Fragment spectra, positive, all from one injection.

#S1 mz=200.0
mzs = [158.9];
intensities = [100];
Reads as inorganic or metal-containing ion. Elutes at 667 s. Energy setting: 35.

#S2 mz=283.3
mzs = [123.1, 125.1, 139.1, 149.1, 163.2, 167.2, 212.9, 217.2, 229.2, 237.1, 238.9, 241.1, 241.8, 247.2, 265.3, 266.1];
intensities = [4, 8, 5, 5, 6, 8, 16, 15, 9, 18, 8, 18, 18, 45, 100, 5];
Ion formula probably C18H35O2+. This scan alone may not settle the call. Elutes at 654 s. Energy setting: 35.

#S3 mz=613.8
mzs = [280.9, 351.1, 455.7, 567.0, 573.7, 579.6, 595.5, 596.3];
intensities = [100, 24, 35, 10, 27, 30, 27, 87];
Reads as inorganic or metal-containing ion. The spectrum may be mixed. Elutes at 721 s. Energy setting: 35.

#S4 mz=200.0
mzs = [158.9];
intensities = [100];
Reads as inorganic or metal-containing ion. The spectrum may be mixed. Elutes at 615 s. Energy setting: 35.

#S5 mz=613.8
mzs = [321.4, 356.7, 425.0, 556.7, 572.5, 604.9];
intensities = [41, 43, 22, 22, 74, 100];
Reads as inorganic or metal-containing ion. The spectrum may be mixed. Elutes at 694 s. Energy setting: 35.

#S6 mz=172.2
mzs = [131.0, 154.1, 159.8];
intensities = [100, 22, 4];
Ion formula probably C10H22NO+. Elutes at 644 s. Energy setting: 35.

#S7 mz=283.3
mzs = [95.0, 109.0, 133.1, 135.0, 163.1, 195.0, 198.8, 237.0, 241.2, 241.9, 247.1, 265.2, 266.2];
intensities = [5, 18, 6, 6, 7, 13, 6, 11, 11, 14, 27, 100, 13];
Ion formula probably C18H35O2+. This scan alone may not settle the call. Elutes at 650 s. Energy setting: 35.

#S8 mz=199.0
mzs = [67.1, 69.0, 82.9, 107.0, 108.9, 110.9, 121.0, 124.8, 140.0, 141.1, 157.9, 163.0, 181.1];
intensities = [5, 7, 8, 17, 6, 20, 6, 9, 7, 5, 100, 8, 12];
Reads as inorganic or metal-containing ion. Elutes at 633 s. Energy setting: 35.

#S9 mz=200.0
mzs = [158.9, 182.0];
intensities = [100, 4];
Reads as inorganic or metal-containing ion. The spectrum may be mixed. Elutes at 720 s. Energy setting: 35.

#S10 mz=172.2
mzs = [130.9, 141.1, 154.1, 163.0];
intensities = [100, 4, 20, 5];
Ion formula probably C10H22NO+. Elutes at 721 s. Energy setting: 35.

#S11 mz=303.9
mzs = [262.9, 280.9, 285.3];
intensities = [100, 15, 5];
Reads as inorganic or metal-containing ion. Elutes at 663 s. Energy setting: 35.

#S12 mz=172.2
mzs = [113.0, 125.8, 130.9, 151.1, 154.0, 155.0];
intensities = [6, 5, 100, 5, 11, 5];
Ion formula probably C10H22NO+. Elutes at 614 s. Energy setting: 35.

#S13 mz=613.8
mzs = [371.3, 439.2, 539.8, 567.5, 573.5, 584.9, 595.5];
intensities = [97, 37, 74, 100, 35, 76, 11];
Reads as inorganic or metal-containing ion. The spectrum may be mixed. Elutes at 634 s. Energy setting: 35.

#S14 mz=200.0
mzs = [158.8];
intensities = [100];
Reads as inorganic or metal-containing ion. The spectrum may be mixed. Elutes at 693 s. Energy setting: 35.

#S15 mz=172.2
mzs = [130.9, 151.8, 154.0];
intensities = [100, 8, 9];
Ion formula probably C10H22NO+. Elutes at 668 s. Energy setting: 35.

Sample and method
MS platform: LTQ-FT (Thermo Fisher Scientific)
This injection: blank injection
Dataset: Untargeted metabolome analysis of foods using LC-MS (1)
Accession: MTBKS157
